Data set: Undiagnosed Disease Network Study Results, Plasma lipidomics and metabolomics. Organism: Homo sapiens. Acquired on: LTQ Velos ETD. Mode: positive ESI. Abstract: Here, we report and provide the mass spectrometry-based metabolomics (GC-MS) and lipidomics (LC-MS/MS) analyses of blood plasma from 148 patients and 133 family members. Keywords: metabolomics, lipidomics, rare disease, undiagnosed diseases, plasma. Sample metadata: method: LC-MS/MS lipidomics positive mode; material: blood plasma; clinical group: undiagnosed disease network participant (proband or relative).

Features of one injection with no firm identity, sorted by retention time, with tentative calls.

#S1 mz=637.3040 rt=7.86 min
337.0237 | 6 C11H15O8P2+
393.0865 | 15 C15H23O8P2+
469.1175 | 4
525.1800 | 36 C25H35O8P2+ (C8H16 lost)
581.2428 | 100 C29H43O8P2+ (C4H8 lost)
637.3057 | 15 C33H51O8P2+ precursor
Assignment: Ion formula probably C33H51O8P2+. This ion alone may not settle the call.

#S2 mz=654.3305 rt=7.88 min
181.0259 | 11 C5H10O5P+
184.0732 | 10 C5H15NO4P+
230.0941 | 6 C10H17NO3P+
283.1089 | 7 C14H20O4P+
313.1193 | 14 C15H22O5P+
338.1815 | 3
339.1707 | 3
352.7375 | 2
368.1973 | 3
369.1823 | 82 C19H30O5P+
393.0852 | 6 C15H23O8P2+
414.0967 | 2
469.0977 | 3
523.4094 | 2
525.1796 | 12 C25H35O8P2+ (C8H19N lost)
536.0370 | 2
542.2073 | 26 C25H38NO8P2+ (C8H16 lost)
581.2425 | 74 C29H43O8P2+ (C4H11N lost)
598.2695 | 97 C29H46NO8P2+ (C4H8 lost)
608.1340 | 2
637.3055 | 63 C33H51O8P2+ (NH3 lost)
654.3313 | 100 C33H54NO8P2+ precursor
Assignment: Ion formula probably C33H54NO8P2+. This scan alone may not settle the call.

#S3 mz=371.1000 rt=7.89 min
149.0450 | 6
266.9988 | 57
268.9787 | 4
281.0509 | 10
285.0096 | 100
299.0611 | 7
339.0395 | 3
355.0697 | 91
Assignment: Likely siloxane background ion. This scan alone may not settle the call.

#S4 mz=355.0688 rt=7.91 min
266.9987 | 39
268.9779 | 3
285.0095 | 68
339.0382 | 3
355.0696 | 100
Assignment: Likely siloxane background ion.

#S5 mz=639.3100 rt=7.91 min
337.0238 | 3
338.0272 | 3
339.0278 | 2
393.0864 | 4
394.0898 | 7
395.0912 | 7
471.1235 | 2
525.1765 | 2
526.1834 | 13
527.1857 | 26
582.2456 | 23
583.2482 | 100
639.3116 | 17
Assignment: Neutral losses: C4H8 to 583.2482. Candidate ion formulas, none certain: C31H47N2O12+ (score 0.17, explains 65%).

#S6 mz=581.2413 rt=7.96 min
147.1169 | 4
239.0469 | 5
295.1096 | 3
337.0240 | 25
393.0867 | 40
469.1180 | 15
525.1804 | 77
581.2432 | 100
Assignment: Neutral losses: C4H8 to 525.1804. Small ions: 147.1169 C11H15+. Candidate ion formulas, none certain: C29H43O8P2+ (score 0.16, explains 100%).

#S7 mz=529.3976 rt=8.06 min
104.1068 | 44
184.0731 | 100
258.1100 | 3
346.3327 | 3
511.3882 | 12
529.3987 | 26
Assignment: Neutral losses: H2O to 511.3882. Small ions: 104.1068 C5H14NO+. Candidate ion formulas, none certain: C25H58N2O7P+ (score 0.19, explains 100%).

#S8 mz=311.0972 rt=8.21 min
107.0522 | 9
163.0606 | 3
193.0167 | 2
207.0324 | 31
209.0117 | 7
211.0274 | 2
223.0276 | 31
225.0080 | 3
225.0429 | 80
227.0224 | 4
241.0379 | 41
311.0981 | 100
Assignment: Likely siloxane background ion.

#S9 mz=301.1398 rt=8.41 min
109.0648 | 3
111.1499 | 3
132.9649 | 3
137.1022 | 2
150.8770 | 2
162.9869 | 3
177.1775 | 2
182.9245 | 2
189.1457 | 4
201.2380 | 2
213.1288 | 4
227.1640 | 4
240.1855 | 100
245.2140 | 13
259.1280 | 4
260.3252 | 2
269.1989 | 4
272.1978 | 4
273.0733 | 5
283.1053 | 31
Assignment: Ion formula probably C16H22NaO4+. This scan alone may not settle the call.

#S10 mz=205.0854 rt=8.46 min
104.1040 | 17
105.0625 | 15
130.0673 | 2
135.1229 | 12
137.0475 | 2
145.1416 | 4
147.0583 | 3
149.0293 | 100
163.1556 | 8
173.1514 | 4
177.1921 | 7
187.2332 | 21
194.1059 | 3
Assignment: Ion formula probably C12H13O3+. This scan alone may not settle the call. Some main peaks are unassigned, so the spectrum may be mixed.

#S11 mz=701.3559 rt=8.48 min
189.0312 | 13 C7H10O4P+
241.0626 | 21 C11H14O4P+
245.0937 | 36 C11H18O4P+
301.1560 | 3
371.1982 | 2
401.2087 | 100 C20H34O6P+
Assignment: Ion formula probably C35H59O10P2+.

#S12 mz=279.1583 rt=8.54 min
95.0852 | 12 C7H11+ (C9H12O4 lost)
109.1011 | 7 C8H13+ (C8H10O4 lost)
121.1015 | 3
123.1166 | 5 C9H15+ (C7H8O4 lost)
135.1165 | 2
137.1323 | 4
149.0233 | 100 C8H5O3+ (C8H18O lost)
195.1397 | 2
Assignment: [M+H]+ of C16H22O4; a weak lead is Dibutyl phthalate, CCCCOC(=O)c1ccccc1C(=O)OCCCC or something close to it. Class: Benzene and substituted derivatives.
Candidates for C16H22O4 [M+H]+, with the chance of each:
0.50 Dibutyl phthalate, CCCCOC(=O)c1ccccc1C(=O)OCCCC
0.07 Diisobutyl phthalate, CC(C)COC(=O)c1ccccc1C(=O)OCC(C)C
0.05 MEHP, CCCCC(CC)COC(=O)c1ccccc1C(=O)O
0.38 other

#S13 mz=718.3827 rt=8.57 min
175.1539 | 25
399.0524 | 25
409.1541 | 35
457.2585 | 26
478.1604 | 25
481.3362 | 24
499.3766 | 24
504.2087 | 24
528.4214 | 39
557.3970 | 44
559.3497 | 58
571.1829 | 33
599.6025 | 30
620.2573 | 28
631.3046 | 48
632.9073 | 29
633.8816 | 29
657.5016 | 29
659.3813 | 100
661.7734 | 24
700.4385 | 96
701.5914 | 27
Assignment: Ion formula probably C35H62NO10P2+. This ion alone may not settle the call.

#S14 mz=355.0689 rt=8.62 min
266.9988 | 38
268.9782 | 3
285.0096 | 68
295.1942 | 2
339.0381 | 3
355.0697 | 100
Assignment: Likely siloxane background ion.

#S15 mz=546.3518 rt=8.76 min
104.1068 | 2
146.9818 | 100 C2H5NaO4P+
341.3048 | 67 C21H41O3+
363.2869 | 3
487.2795 | 98 C23H45NaO7P+ (C3H9N lost)
546.3533 | 22 C26H54NNaO7P+ precursor
Assignment: Probably LPC 18:0, C26H54NO7P, as [M+Na]+.

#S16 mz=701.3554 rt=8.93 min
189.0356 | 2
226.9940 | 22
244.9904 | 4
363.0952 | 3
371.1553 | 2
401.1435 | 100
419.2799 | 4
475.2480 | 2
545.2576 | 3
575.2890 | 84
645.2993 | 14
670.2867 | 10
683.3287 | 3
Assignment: Ion formula probably C35H59O10P2+. This scan alone may not settle the call.

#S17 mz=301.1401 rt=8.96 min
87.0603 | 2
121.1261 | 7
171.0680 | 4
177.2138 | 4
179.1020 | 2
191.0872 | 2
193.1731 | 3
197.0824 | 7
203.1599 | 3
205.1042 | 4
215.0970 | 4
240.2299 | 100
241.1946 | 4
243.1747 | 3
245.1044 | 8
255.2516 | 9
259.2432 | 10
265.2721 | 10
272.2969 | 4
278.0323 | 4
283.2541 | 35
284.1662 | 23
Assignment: Ion formula probably C16H22NaO4+. This scan alone may not settle the call.

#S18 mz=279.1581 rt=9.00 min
95.0854 | 5 C7H11+ (C9H12O4 lost)
109.1012 | 4
123.1170 | 2
137.1324 | 3
149.0231 | 100 C8H5O3+ (C8H18O lost)
261.2224 | 3
279.1549 | 3
Assignment: [M+H]+ of C16H22O4; a weak lead is Dibutyl phthalate, CCCCOC(=O)c1ccccc1C(=O)OCCCC or something close to it. Class: Benzene and substituted derivatives.
Candidates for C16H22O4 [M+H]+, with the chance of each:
0.51 Dibutyl phthalate, CCCCOC(=O)c1ccccc1C(=O)OCCCC
0.07 Diisobutyl phthalate, CC(C)COC(=O)c1ccccc1C(=O)OCC(C)C
0.05 MEHP, CCCCC(CC)COC(=O)c1ccccc1C(=O)O
0.37 other

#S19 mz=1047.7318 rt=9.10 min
104.1068 | 46 C5H14NO+
124.9997 | 2
184.0732 | 81 C5H15NO4P+
258.1100 | 2
341.3050 | 2
506.3601 | 17 C26H53NO6P+
524.3709 | 100
525.3737 | 4
Assignment: The ion is C52H109N2O14P2+. Class: Glycerophospholipids.

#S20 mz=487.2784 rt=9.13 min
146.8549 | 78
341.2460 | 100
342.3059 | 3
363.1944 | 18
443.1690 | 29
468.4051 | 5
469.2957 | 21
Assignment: Ion formula probably C23H45NaO7P+. This scan alone may not settle the call.

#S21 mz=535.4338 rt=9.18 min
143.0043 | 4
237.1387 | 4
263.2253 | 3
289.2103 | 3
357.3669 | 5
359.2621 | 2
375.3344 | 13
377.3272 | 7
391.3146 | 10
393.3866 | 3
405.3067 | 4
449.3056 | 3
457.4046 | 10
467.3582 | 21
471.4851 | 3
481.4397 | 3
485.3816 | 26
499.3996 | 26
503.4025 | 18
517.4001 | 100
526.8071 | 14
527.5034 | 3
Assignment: Ion formula probably C33H59O5+. This scan alone may not settle the call. Some main peaks are unassigned, so the spectrum may be mixed.

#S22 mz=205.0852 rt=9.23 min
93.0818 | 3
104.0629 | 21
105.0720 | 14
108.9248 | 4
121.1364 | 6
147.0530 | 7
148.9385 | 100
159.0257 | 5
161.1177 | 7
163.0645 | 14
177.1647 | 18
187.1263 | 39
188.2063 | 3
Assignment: Ion formula probably C12H13O3+. This scan alone may not settle the call. Some main peaks are unassigned, so the spectrum may be mixed.
